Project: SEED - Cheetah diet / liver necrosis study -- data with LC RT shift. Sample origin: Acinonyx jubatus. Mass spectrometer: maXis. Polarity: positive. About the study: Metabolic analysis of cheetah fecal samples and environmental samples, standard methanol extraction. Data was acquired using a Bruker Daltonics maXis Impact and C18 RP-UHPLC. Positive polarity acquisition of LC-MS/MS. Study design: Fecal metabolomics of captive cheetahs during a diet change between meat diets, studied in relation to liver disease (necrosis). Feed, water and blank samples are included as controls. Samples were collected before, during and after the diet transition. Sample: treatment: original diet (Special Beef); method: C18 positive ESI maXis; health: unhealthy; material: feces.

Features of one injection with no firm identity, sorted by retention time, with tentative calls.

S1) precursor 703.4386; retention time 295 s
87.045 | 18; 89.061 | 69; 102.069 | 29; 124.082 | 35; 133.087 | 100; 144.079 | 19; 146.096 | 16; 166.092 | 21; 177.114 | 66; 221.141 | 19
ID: By mass alone: 146.096 C10H12N+, 87.045 C4H7O2+.

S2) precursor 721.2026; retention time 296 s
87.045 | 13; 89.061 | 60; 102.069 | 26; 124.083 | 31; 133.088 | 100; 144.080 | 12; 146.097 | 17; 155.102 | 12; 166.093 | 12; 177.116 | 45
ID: By mass alone: 146.097 C10H12N+, 144.080 C10H10N+.

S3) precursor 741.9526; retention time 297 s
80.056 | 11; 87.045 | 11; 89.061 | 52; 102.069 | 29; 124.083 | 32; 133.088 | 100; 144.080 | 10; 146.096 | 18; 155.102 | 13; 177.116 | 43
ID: By mass alone: 146.096 C10H12N+, 144.080 C10H10N+.

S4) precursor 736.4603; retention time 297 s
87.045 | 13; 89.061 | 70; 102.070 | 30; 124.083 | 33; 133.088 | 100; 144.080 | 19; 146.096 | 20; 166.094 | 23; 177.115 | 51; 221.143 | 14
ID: By mass alone: 146.096 C10H12N+, 144.080 C10H10N+.

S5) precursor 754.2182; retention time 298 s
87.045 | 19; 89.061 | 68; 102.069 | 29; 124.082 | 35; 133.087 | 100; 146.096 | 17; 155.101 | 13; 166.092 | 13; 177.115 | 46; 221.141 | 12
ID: By mass alone: 146.096 C10H12N+.

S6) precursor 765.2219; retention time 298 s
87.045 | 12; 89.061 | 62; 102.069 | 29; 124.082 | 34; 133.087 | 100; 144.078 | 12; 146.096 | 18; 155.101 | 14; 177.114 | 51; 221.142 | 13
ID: By mass alone: 146.096 C10H12N+.

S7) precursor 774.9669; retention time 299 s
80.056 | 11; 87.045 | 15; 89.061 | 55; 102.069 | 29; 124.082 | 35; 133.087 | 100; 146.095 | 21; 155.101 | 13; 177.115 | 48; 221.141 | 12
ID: By mass alone: 146.095 C10H12N+.

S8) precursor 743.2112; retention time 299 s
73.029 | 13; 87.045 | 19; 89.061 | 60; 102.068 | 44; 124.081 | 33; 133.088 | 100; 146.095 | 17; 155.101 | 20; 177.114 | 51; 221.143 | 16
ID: By mass alone: 73.029 C3H5O2+.

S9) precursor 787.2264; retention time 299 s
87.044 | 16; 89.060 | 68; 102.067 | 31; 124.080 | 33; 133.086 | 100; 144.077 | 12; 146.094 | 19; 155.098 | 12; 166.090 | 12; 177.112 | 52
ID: By mass alone: 89.060 C4H9O2+, 87.044 C4H7O2+.

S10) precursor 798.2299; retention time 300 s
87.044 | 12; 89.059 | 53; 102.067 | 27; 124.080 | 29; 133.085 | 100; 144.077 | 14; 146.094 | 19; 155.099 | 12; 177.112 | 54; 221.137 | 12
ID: By mass alone: 89.059 C4H9O2+, 87.044 C4H7O2+.

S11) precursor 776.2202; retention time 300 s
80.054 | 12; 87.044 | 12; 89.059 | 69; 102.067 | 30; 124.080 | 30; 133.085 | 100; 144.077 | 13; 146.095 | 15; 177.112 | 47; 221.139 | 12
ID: By mass alone: 89.059 C4H9O2+, 87.044 C4H7O2+.

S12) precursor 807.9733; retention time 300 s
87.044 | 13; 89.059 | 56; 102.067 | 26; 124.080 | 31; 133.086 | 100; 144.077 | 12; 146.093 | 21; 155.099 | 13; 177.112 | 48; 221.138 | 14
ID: By mass alone: 89.059 C4H9O2+, 87.044 C4H7O2+.

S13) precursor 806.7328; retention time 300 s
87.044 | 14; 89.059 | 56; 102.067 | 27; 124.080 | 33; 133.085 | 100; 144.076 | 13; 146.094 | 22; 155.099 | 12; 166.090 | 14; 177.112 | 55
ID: By mass alone: 89.059 C4H9O2+, 87.044 C4H7O2+.

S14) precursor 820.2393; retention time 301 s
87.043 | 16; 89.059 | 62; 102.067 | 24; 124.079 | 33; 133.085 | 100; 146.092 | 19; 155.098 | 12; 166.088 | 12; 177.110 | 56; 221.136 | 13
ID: By mass alone: 89.059 C4H9O2+, 87.043 C4H7O2+.

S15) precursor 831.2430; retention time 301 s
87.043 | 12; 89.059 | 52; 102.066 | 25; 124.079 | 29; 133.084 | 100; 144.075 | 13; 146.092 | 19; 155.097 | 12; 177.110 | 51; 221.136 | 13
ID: By mass alone: 89.059 C4H9O2+, 87.043 C4H7O2+.

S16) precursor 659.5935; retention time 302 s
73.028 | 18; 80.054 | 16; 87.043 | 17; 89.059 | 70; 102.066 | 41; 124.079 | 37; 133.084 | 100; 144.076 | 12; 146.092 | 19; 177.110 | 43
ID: By mass alone: 144.076 C5H10N3O2+, 89.059 C4H9O2+, 87.043 C4H7O2+, 73.028 C3H5O2+.

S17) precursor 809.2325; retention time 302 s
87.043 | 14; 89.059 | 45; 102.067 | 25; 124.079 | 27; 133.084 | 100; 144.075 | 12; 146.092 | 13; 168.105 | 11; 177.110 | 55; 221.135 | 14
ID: By mass alone: 89.059 C4H9O2+.

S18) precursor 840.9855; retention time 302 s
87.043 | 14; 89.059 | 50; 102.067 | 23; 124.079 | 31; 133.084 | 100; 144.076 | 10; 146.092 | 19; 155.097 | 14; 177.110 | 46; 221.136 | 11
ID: By mass alone: 89.059 C4H9O2+, 87.043 C4H7O2+.

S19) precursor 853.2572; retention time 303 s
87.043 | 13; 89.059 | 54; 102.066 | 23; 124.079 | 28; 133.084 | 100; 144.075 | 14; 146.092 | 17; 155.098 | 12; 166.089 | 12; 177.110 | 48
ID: By mass alone: 144.075 C5H10N3O2+, 89.059 C4H9O2+, 87.043 C4H7O2+.

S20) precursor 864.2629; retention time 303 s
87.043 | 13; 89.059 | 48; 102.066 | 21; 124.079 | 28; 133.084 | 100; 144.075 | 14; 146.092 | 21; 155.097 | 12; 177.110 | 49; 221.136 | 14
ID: By mass alone: 144.075 C5H10N3O2+, 89.059 C4H9O2+, 87.043 C4H7O2+.

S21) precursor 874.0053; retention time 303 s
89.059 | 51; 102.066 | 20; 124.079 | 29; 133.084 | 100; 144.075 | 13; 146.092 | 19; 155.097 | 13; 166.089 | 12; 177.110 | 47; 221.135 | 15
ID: By mass alone: 89.059 C4H9O2+.

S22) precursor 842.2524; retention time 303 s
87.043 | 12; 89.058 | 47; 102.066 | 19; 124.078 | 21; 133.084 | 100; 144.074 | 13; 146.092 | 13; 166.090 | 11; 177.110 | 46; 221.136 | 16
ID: By mass alone: 87.043 C4H7O2+.

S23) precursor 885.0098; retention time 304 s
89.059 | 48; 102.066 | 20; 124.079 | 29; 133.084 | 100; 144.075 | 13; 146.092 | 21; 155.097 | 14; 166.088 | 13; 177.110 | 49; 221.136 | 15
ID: By mass alone: 144.075 C5H10N3O2+, 89.059 C4H9O2+.

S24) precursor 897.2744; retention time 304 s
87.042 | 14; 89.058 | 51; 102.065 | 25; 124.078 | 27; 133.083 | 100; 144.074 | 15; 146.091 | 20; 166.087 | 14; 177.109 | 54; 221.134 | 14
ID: By mass alone: 146.091 C5H12N3O2+, 102.065 C3H8N3O+.

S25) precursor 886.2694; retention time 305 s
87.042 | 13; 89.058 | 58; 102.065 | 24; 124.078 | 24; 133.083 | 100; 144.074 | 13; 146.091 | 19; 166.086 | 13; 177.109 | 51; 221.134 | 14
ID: By mass alone: 102.065 C3H8N3O+.

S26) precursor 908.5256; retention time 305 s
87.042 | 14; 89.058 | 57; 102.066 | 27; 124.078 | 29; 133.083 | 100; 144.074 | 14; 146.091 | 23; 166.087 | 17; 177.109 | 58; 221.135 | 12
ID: By mass alone: 146.091 C5H12N3O2+.

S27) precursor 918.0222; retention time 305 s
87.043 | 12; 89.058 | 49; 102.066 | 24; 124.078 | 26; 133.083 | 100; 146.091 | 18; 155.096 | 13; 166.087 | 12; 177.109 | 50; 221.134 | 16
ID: By mass alone: 166.087 C9H12NO2+, 146.091 C5H12N3O2+, 87.043 C4H7O2+.

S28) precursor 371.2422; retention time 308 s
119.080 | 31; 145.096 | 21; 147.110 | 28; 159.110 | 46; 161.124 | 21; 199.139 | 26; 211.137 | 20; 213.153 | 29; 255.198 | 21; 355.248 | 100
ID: By mass alone: 145.096 C6H13N2O2+.

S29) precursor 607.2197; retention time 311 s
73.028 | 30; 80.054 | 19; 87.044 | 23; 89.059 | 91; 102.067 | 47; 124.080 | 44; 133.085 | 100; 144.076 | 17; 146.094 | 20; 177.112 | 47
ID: By mass alone: 89.059 C4H9O2+, 87.044 C4H7O2+, 73.028 C3H5O2+.

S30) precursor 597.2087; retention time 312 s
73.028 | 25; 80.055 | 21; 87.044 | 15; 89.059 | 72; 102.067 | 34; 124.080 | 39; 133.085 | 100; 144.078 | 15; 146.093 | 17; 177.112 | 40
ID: By mass alone: 89.059 C4H9O2+, 87.044 C4H7O2+, 73.028 C3H5O2+.

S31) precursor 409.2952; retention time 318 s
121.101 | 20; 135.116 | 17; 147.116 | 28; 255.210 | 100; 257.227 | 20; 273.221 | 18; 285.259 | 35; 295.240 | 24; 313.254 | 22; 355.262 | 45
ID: Precursor loses 3 H2O to 355.262. Assigned ions: 355.262 C24H35O2+, 295.240 C22H31+, 147.116 C11H15+. Likely formula C24H40O5 ([M+H]+, ion C24H41O5+). Likely class: Steroids and steroid derivatives.

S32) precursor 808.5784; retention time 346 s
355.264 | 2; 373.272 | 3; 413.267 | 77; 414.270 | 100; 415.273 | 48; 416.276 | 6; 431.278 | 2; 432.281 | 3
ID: Ion formula probably C48H80NaO8+. The selected precursor is its M+1 isotope peak.

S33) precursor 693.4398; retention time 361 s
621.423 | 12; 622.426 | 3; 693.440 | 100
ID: [M+Na]+ of C33H66O13; probably CCCCCCCCCCOCCOCCOCCOCCOCCOCCOCCOCCOCCOCCOCCC(=O)O or a near isomer.

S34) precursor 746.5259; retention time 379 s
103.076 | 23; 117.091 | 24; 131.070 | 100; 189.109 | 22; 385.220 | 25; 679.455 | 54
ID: Fragments: 679.455 C35H67O12+, 131.070 C6H11O3+. Ion formula probably C36H76NO14+. Likely class: Organooxygen compounds.
Candidates for C36H72O14 [M+NH4]+, with the chance of each: CC(O)COC(C)COC(C)COC(C)COC(C)COC(C)COC(C)COC(C)COC(C)COC(C)COC(C)COC(C)C(=O)O (in silico) 0.17; something else 0.83
